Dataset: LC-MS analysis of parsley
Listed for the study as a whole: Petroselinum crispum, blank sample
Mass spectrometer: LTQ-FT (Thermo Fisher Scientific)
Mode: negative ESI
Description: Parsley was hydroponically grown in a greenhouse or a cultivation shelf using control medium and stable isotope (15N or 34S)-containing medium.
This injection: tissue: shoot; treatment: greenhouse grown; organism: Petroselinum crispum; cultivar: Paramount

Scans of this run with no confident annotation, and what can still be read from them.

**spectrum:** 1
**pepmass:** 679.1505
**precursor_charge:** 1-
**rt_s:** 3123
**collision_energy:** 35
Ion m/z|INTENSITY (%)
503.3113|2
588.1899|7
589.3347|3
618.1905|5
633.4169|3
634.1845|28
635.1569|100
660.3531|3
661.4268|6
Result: Formula candidates: C23H36O21P- 0.08.

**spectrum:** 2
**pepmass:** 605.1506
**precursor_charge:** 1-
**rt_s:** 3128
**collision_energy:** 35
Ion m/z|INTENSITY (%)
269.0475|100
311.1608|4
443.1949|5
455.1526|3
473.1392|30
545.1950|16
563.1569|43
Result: Best ion formula, uncertain: C28H29O15-. A better scan would help confirm this.

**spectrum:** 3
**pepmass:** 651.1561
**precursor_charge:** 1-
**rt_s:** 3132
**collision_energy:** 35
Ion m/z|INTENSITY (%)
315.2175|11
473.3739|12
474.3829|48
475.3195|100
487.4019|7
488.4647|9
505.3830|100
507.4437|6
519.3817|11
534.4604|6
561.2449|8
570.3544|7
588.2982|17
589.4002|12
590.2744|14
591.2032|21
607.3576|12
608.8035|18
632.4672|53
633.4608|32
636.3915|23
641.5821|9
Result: Best ion formula, uncertain: C29H31O17-. A better scan would help confirm this. Some main peaks are unassigned, so the spectrum may be mixed.

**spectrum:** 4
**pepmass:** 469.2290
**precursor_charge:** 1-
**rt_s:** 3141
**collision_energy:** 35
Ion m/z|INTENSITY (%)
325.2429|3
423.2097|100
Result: Ion formula C20H37O12-; adduct and structure open. Another ion of the same compound would help confirm this. Some main peaks are unassigned, so the spectrum may be mixed.

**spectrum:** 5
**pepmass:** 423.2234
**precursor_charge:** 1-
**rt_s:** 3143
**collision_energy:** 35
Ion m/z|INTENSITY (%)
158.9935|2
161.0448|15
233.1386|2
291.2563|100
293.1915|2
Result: Ion formula C19H35O10-; adduct and structure open. A better scan would help confirm this.

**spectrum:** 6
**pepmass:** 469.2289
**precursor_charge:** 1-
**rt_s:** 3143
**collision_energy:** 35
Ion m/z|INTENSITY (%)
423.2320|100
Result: Ion formula C20H37O12-; adduct and structure open. Another ion of the same compound would help confirm this. Some main peaks are unassigned, so the spectrum may be mixed.

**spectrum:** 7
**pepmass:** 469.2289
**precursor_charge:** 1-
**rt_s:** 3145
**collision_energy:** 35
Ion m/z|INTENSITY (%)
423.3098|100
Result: Ion formula C20H37O12-; adduct and structure open. Another ion of the same compound would help confirm this. Some main peaks are unassigned, so the spectrum may be mixed.

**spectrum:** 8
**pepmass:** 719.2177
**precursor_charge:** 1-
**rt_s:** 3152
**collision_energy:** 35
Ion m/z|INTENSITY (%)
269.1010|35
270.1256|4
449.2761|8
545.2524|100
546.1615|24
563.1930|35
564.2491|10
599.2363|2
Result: Formula candidates: C28H40N4O16P- 0.11.
